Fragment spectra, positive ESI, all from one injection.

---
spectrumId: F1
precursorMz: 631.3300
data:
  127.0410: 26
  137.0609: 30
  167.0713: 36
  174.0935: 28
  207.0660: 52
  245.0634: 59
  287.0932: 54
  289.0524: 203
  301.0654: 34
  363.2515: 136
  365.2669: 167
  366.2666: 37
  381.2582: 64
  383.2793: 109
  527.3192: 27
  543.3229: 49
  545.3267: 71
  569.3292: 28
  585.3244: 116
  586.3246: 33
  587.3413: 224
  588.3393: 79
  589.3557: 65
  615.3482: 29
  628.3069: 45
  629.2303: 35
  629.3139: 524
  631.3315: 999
C29H52NaO13+; most likely C29H52O13 as [M+Na]+. No structure assigned. Eluted at 3.6 min.
Peak assignments: 207.0660 = C11H11O4+ | 245.0634 = C8H14NaO7+ | 289.0524 = C9H14NaO9+ | 363.2515 = C20H36NaO4+ | 365.2669 = C20H38NaO4+ | 383.2793 = C22H39O5+ | 527.3192 = C26H48NaO9+ (loss of C3H4O4) | 569.3292 = C28H50NaO10+ (loss of CH2O3) | 585.3244 = C28H50NaO11+ (loss of CH2O2) | 587.3413 = C28H52NaO11+ (loss of CO2) | 631.3315 = precursor

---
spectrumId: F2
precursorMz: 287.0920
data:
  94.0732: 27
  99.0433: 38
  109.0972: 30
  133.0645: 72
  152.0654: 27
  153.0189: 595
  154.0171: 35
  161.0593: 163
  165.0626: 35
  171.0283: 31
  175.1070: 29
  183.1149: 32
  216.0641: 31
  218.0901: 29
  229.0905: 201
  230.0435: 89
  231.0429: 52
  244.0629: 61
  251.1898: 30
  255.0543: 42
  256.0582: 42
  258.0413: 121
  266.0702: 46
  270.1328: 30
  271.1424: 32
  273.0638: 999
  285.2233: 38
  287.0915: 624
Tentative composition C16H15O5+. Eluted at 3.6 min.

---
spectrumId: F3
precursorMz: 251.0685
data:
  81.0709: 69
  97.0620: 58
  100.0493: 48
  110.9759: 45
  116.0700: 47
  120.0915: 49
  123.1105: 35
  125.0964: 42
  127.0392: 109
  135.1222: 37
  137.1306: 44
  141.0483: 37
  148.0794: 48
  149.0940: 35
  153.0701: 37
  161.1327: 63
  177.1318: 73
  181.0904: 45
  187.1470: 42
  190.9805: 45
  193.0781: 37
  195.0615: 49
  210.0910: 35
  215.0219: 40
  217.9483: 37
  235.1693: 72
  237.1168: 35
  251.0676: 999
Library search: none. Formula: undetermined. Fragments with one fitting formula: 153.0701 C12H9+, 127.0392 C6H7O3+, 125.0964 C8H13O+, 116.0700 C5H10NO2+. Eluted at 3.6 min.

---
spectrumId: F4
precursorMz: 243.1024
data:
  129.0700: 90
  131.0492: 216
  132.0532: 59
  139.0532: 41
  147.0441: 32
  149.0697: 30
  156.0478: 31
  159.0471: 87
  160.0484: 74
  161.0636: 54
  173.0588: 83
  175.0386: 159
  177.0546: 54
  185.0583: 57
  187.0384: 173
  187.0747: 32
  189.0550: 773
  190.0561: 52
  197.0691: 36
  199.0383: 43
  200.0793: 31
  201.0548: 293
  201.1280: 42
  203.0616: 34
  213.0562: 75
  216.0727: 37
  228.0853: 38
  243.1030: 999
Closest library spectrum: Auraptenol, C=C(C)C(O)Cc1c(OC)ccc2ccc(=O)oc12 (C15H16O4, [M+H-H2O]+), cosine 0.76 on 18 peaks; too weak to name it. Tentative formulas, best first: C15H15O3+ 0.42. Losses from the precursor: C3H6 to 201.0548, C4H8 to 187.0384, C5H8 to 175.0386. Fragments with one fitting formula: 129.0700 C10H9+. Eluted at 3.6 min.

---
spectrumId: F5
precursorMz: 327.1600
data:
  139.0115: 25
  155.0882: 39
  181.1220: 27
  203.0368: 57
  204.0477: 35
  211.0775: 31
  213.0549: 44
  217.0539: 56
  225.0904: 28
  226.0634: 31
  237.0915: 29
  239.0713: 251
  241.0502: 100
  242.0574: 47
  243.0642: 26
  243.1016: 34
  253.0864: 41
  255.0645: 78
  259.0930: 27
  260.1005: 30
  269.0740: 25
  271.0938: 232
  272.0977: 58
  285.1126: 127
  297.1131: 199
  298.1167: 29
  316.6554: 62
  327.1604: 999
C20H23O4+; most likely C20H22O4 as [M+H]+. No structure assigned. Eluted at 3.6 min.

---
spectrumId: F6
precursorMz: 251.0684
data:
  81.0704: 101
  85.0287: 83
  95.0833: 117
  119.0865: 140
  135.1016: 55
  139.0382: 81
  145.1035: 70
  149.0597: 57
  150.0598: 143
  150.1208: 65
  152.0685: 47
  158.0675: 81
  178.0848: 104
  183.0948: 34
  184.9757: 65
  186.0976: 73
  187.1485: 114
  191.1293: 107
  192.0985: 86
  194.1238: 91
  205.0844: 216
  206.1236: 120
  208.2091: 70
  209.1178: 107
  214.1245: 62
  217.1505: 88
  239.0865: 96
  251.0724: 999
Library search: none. Formula: undetermined. Fragments with one fitting formula: 135.1016 C6H15O3+, 85.0287 C4H5O2+, 81.0704 C6H9+. Eluted at 3.6 min.

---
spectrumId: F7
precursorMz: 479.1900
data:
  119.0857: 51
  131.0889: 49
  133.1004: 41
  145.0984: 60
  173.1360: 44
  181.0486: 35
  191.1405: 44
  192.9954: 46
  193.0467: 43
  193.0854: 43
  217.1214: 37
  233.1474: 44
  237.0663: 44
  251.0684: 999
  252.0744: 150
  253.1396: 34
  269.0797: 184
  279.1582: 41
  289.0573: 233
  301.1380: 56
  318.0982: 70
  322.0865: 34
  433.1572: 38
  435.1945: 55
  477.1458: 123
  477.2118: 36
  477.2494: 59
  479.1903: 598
Tentative composition C22H32NaO10+. A better scan would help confirm this. Eluted at 3.6 min.
Peak assignments: 119.0857 = C9H11+ | 133.1004 = C10H13+ | 191.1405 = C11H20NaO+ | 192.9954 = C3H6NaO8+ | 193.0467 = C8H10NaO4+ | 193.0854 = C11H13O3+ | 279.1582 = C16H23O4+ | 479.1903 = precursor

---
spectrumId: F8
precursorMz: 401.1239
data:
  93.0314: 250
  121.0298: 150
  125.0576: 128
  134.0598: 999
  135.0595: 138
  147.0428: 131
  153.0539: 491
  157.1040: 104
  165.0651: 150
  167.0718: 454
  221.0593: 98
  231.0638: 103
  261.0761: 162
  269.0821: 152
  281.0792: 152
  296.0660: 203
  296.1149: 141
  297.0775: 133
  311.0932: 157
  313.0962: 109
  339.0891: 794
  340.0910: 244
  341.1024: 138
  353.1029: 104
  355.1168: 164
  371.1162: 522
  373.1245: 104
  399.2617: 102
Tentative composition C21H21O8+. A better scan would help confirm this. Eluted at 3.6 min.

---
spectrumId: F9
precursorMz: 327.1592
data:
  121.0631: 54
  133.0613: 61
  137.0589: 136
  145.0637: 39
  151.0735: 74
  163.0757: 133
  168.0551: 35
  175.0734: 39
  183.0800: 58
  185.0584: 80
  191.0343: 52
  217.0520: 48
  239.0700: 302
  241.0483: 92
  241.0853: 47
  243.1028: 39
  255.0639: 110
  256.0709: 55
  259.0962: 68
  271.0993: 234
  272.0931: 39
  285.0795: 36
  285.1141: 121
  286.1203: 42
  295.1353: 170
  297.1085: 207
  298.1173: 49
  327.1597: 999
C20H23O4+; most likely C20H22O4 as [M+H]+. No structure assigned. Eluted at 3.7 min.

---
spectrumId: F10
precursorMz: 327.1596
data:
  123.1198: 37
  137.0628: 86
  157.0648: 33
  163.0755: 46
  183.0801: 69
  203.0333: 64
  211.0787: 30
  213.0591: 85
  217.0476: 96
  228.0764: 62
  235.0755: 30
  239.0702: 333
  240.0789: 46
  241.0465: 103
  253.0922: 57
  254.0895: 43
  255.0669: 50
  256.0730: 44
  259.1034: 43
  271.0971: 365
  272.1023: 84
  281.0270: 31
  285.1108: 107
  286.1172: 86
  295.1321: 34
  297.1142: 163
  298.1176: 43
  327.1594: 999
Ion formula C20H23O4+; adduct and structure open. A better scan would help confirm this. Eluted at 3.7 min.

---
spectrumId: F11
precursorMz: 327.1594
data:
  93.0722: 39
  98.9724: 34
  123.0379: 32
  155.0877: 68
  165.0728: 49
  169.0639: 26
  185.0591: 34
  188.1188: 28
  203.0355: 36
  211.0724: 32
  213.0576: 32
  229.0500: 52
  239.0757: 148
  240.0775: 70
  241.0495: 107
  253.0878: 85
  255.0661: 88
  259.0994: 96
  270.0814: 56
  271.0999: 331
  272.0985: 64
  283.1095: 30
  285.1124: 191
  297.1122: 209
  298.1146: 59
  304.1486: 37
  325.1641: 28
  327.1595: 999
Ion formula C20H23O4+; adduct and structure open. A better scan would help confirm this. Eluted at 3.7 min.

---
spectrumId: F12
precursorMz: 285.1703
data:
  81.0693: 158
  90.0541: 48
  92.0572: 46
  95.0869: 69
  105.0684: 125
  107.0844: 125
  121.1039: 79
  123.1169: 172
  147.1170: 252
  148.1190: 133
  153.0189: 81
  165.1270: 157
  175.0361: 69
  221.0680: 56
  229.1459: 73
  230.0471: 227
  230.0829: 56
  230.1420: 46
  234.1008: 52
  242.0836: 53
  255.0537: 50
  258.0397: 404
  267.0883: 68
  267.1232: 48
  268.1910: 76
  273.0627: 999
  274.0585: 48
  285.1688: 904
Ion formula C15H25O5+; adduct and structure open. A better scan would help confirm this. Some main peaks are unassigned, so the spectrum may be mixed. Eluted at 3.8 min.

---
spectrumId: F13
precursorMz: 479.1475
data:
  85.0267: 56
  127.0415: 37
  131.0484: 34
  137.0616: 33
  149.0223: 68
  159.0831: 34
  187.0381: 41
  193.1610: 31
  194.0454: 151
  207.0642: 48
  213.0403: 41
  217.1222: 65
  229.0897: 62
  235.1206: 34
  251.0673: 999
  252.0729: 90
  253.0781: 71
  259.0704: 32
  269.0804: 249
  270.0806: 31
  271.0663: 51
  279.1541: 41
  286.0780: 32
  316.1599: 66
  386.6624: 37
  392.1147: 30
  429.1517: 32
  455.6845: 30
Ion formula C28H24NaO6+; adduct and structure open. A better scan would help confirm this. Eluted at 3.8 min.
Peak assignments: 85.0267 = C2H6NaO2+ | 149.0223 = C8H5O3+ | 187.0381 = C11H7O3+ | 207.0642 = C11H11O4+ | 217.1222 = C14H17O2+ | 251.0673 = C14H12NaO3+ | 269.0804 = C16H13O4+

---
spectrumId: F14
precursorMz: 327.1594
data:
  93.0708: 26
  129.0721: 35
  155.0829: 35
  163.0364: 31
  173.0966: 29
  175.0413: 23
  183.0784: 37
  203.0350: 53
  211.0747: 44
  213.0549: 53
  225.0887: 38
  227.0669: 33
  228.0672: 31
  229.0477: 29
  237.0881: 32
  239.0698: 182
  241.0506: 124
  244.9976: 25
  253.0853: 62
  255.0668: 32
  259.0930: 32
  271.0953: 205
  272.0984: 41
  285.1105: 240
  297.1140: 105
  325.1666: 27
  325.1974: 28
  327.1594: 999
Ion formula C20H23O4+; adduct and structure open. A better scan would help confirm this. Eluted at 3.8 min.

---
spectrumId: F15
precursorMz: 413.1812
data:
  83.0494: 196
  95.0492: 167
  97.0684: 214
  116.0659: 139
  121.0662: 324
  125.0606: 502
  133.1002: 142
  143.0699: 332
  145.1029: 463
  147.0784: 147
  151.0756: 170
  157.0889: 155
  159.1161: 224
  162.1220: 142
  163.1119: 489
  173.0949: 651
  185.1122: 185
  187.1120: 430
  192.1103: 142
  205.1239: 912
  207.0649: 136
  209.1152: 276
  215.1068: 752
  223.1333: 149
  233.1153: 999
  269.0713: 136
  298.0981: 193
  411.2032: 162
Tentative composition C20H29O9+. Eluted at 3.8 min.

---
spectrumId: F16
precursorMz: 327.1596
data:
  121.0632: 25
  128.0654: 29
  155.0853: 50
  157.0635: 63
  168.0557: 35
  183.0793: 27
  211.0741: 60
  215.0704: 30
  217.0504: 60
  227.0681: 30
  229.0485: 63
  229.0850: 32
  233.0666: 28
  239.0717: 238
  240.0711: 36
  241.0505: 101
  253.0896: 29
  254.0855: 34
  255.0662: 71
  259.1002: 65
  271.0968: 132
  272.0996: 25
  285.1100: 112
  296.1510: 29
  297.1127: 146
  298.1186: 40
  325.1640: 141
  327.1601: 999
Ion formula C20H23O4+; adduct and structure open. A better scan would help confirm this. Eluted at 3.8 min.

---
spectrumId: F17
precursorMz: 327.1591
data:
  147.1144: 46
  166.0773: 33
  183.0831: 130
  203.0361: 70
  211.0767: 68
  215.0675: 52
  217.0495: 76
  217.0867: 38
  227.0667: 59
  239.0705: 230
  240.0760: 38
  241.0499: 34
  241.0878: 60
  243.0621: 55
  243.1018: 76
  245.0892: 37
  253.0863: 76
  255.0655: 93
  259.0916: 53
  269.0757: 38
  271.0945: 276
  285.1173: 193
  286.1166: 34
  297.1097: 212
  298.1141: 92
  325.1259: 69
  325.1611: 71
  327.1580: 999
Ion formula C20H23O4+; adduct and structure open. A better scan would help confirm this. Eluted at 3.8 min.

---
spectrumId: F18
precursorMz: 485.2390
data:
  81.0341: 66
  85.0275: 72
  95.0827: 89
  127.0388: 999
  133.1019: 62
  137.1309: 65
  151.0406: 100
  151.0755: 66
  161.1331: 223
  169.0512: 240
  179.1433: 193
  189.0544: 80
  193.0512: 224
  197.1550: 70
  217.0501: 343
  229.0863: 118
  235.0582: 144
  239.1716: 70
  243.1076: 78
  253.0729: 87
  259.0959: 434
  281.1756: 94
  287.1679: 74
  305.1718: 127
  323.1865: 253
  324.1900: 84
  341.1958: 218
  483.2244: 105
Tentative composition C24H37O10+. Eluted at 3.9 min.
Peak assignments: 81.0341 = C5H5O+ | 85.0275 = C4H5O2+ | 127.0388 = C6H7O3+ | 133.1019 = C10H13+ | 151.0755 = C9H11O2+ | 161.1331 = C12H17+ | 179.1433 = C12H19O+ | 189.0544 = C11H9O3+ | 217.0501 = C12H9O4+ | 229.0863 = C14H13O3+ | 243.1076 = C8H19O8+ | 259.0959 = C15H15O4+ | 281.1756 = C16H25O4+ | 341.1958 = C18H29O6+ (loss of C6H8O4)

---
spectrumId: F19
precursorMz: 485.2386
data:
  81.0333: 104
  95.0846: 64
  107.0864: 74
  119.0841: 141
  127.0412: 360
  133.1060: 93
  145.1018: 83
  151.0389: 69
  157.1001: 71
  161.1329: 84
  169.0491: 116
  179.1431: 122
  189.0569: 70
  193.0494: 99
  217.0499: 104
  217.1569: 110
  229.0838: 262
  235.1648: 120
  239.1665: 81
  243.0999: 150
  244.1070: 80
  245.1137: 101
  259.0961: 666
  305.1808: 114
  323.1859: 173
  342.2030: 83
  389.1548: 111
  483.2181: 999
Tentative composition C24H37O10+. A better scan would help confirm this. Eluted at 3.9 min.

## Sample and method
Sample origin: Citrus sinensis
MS platform: maXis 4G
Preparation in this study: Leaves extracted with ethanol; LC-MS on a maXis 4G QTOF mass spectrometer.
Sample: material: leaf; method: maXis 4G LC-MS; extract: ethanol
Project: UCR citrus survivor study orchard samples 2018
